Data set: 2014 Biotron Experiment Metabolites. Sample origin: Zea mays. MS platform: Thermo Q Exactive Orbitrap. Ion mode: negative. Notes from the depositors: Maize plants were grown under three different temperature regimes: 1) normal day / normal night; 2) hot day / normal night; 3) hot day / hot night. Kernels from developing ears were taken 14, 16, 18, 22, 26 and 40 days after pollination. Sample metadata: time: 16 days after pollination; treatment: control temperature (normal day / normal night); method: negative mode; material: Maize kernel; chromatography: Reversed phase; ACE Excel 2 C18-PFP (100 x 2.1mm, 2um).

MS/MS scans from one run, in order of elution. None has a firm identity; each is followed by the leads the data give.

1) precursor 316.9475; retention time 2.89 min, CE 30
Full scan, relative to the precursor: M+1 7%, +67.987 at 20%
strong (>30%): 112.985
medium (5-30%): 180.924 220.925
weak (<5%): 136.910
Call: Reads as inorganic or metal-containing ion.

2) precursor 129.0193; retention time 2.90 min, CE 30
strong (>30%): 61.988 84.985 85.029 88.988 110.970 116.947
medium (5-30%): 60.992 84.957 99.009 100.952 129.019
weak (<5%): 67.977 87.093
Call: Small ions: 99.009 C4H3O3-, 85.029 C4H5O2-. The spectrum may be mixed.

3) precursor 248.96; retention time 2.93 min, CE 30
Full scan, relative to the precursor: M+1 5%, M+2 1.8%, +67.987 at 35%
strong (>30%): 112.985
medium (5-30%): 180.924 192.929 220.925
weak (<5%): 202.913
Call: Reads as inorganic or metal-containing ion.

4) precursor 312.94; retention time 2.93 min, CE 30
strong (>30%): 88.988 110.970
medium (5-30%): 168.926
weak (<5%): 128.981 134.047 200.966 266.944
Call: Reads as inorganic or metal-containing ion.

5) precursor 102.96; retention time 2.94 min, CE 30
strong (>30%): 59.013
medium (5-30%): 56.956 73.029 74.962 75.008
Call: Unassigned.

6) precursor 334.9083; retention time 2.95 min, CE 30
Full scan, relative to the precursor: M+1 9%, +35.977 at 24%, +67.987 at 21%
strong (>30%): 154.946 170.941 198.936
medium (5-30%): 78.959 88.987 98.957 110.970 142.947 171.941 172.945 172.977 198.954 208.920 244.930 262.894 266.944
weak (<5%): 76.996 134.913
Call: Reads as inorganic or metal-containing ion.

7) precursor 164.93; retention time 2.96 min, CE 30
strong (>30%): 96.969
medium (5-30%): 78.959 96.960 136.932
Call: Reads as inorganic or metal-containing ion.

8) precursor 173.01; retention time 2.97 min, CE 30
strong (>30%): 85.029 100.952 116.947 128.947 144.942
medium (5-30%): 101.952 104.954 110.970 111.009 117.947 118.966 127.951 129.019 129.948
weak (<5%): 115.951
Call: Small ions: 129.019 C5H5O4-, 111.009 C5H3O3-, 85.029 C4H5O2-. The spectrum may be mixed.
